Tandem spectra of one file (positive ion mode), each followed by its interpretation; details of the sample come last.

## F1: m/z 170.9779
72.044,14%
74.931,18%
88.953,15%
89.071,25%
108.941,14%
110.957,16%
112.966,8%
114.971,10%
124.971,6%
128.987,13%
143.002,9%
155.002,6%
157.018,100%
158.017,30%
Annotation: Precursor loses C2H4O2 to 110.957. Retention 870 s.

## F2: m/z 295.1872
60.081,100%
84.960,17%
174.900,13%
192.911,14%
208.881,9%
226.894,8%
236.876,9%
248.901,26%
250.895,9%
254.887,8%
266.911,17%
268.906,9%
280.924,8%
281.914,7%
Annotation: Ion formula probably C12H27N2O6+. The call may need more than this one scan. (p = 0.70). Retention 871 s.
Possible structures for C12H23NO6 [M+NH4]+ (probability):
  CCC(C)OC1OC(CO)C(O)C(O)C1NC(C)=O 6%
  CCCCOC1OC(CO)C(O)C(O)C1NC(C)=O 6%
  tert-Butyl 2-acetamido-2-deoxy-b-glucopyranoside, CC(=O)NC1C(OC(C)(C)C)OC(CO)C(O)C1O 5%
  other 83%
Peak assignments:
  60.081: C3H10N+

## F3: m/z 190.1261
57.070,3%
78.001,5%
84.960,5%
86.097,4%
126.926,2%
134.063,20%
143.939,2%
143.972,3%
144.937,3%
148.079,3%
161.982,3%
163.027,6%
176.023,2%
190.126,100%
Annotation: Ion formula probably C9H20NOS+. (p = 0.82). Retention 871 s.
Peak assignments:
  190.126: C9H20NOS+ (precursor)
  148.079: C6H14NOS+ (loss of C3H6)
  134.063: C5H12NOS+ (loss of C4H8)
  86.097: C5H12N+ (loss of C4H8OS)
  78.001: CH4NOS+ (loss of C8H16)
  57.070: C4H9+ (loss of C5H11NOS)

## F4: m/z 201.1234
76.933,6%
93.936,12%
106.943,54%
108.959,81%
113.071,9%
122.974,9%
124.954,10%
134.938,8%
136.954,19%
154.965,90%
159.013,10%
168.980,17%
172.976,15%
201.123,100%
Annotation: Likely inorganic or metal-containing ion. (p = 0.80). Retention 871 s.

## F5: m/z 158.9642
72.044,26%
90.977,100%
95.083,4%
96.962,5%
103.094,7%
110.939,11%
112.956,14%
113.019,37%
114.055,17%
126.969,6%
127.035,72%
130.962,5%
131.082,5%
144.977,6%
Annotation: Unknown. Retention 871 s.

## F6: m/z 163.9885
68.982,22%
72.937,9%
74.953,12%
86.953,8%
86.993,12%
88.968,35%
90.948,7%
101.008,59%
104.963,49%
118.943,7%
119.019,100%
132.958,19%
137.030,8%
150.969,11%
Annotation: Likely inorganic or metal-containing ion. (p = 0.80). Retention 872 s.

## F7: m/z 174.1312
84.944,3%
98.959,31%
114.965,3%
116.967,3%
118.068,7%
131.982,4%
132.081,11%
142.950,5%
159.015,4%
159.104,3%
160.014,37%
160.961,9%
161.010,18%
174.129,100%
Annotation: Precursor loses C4H8 to 118.068. Retention 872 s.

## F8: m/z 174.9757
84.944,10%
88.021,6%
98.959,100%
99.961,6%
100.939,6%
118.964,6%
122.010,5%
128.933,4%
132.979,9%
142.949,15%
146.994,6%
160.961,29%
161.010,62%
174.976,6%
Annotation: Likely inorganic or metal-containing ion. (p = 0.80). Retention 872 s.

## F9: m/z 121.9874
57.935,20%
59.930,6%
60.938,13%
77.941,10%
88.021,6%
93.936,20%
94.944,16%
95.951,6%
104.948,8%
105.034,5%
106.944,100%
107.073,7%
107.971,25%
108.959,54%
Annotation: Likely inorganic or metal-containing ion. (p = 0.80). Retention 872 s.

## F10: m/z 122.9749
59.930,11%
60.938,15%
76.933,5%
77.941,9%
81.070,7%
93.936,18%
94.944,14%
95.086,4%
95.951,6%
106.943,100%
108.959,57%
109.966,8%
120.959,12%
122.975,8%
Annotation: Likely inorganic or metal-containing ion. (p = 0.80). Retention 872 s.

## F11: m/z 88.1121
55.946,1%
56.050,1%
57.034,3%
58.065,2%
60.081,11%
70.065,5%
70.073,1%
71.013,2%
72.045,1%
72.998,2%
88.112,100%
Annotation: Likely formula C5H13N ([M+H]+, ion C5H14N+). Likely class: Organonitrogen compounds. (p = 0.89). Retention 872 s.
Possible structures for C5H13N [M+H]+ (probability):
  N-ethylpropan-1-amine, CCCNCC 19%
  N,N-Diethylmethylamine, CCN(C)CC 10%
  N-ethylpropan-2-amine, CCNC(C)C 4%
  Isoamylamine, CC(C)CCN 4%
  Pentylamine, CCCCCN 4%
  other 59%
Peak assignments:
  88.112: C5H14N+ (precursor)
  60.081: C3H10N+ (loss of C2H4)
  58.065: C3H8N+ (loss of C2H6)

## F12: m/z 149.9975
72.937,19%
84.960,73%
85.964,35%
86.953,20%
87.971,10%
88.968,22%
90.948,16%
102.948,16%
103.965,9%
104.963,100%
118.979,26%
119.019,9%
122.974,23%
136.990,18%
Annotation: Likely inorganic or metal-containing ion. (p = 0.80). Retention 873 s.

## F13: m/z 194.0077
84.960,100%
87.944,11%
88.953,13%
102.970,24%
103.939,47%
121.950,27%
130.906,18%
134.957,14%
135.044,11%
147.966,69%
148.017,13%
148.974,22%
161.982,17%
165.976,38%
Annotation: Likely inorganic or metal-containing ion. (p = 0.80). Retention 873 s.

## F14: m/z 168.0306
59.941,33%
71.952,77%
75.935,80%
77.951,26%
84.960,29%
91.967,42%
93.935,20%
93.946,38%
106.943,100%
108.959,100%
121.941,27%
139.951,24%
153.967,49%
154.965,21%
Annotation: Likely inorganic or metal-containing ion. (p = 0.80). Retention 873 s.

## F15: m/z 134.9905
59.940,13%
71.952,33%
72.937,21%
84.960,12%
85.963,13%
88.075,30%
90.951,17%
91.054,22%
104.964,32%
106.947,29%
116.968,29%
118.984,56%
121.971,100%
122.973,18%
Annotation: Likely inorganic or metal-containing ion. (p = 0.80). Retention 873 s.

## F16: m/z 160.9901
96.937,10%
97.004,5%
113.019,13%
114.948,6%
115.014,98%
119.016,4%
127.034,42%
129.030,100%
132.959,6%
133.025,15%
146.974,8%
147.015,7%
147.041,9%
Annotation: Likely magnesium adduct ion: MgC7H5OS+. (p = 0.63). Retention 873 s.

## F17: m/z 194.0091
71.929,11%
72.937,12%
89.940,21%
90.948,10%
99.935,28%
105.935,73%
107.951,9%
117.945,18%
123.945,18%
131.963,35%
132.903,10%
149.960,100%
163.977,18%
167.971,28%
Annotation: Likely inorganic or metal-containing ion. (p = 0.80). Retention 874 s.

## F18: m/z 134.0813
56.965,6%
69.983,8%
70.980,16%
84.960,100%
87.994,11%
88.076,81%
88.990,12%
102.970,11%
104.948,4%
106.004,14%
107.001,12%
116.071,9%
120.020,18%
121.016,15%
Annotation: Likely formula C5H11NO3 ([M+H]+, ion C5H12NO3+). Some main peaks are unassigned, so the spectrum may be mixed. Retention 874 s.

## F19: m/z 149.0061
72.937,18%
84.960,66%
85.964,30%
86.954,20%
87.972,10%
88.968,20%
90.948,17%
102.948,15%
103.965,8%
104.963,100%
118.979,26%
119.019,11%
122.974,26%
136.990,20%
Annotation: Likely inorganic or metal-containing ion. (p = 0.80). Retention 874 s.

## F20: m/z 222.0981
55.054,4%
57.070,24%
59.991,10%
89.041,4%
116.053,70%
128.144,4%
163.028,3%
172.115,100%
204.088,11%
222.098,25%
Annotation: Tentatively hydroxy N,N-dibutylcarbamodithioate, CCCCN(CCCC)C(=S)SO (C9H19NOS2, [M+H]+). (p = 0.60). Retention 874 s.
Possible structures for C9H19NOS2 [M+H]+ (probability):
  hydroxy N,N-dibutylcarbamodithioate, CCCCN(CCCC)C(=S)SO 60%
  other 40%
Peak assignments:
  222.098: C9H20NOS2+ (precursor)
  204.088: C9H18NS2+ (loss of H2O)
  172.115: C9H18NS+ (loss of H2OS)
  128.144: C8H18N+ (loss of CH2OS2)
  116.053: C5H10NS+ (loss of C4H10OS)
  59.991: CH2NS+ (loss of C8H18OS)
  57.070: C4H9+ (loss of C5H11NOS2)
  55.054: C4H7+ (loss of C5H13NOS2)

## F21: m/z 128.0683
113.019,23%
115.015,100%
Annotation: Ion formula C4H11NNaO2+; adduct and structure open. This ion alone may not settle the call. Some main peaks are unassigned, so the spectrum may be mixed. Retention 875 s.

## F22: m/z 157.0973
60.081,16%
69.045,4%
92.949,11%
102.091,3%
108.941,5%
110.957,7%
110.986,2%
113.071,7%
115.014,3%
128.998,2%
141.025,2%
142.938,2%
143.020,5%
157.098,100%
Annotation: Ion formula probably C7H13N2O2+. Retention 875 s.

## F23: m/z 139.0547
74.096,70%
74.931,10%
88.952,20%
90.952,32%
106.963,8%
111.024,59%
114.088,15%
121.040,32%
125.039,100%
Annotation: Precursor loses C2H4 to 111.024. Retention 876 s.

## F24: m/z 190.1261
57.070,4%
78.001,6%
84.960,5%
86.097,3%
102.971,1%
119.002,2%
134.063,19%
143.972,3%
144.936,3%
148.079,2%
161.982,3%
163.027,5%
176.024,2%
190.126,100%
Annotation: Ion formula probably C9H20NOS+. (p = 0.82). Retention 876 s.
Peak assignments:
  190.126: C9H20NOS+ (precursor)
  148.079: C6H14NOS+ (loss of C3H6)
  134.063: C5H12NOS+ (loss of C4H8)
  86.097: C5H12N+ (loss of C4H8OS)
  78.001: CH4NOS+ (loss of C8H16)
  57.070: C4H9+ (loss of C5H11NOS)

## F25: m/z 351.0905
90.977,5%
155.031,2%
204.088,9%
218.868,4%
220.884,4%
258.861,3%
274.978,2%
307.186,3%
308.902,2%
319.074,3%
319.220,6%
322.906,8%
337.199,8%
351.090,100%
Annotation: Unknown. Retention 876 s.

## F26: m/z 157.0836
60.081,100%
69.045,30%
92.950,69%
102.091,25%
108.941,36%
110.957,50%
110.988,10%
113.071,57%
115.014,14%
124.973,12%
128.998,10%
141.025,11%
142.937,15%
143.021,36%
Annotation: Unknown. Retention 876 s.

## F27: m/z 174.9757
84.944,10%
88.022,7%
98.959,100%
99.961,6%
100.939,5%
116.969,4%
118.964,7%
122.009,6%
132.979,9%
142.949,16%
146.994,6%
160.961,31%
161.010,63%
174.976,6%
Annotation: Likely inorganic or metal-containing ion. (p = 0.80). Retention 877 s.

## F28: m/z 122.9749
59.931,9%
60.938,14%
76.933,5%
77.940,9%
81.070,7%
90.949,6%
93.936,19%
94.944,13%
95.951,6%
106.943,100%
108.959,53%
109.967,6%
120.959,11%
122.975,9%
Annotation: Likely inorganic or metal-containing ion. (p = 0.80). Retention 877 s.

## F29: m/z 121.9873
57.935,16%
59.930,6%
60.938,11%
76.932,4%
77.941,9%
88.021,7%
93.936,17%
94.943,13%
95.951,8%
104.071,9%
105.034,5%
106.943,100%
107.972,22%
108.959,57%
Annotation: Likely inorganic or metal-containing ion. (p = 0.80). Retention 877 s.

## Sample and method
Species: Mus musculus
Mass spectrometer: Q Exactive HF
This injection: material: pancreatic islets
Dataset: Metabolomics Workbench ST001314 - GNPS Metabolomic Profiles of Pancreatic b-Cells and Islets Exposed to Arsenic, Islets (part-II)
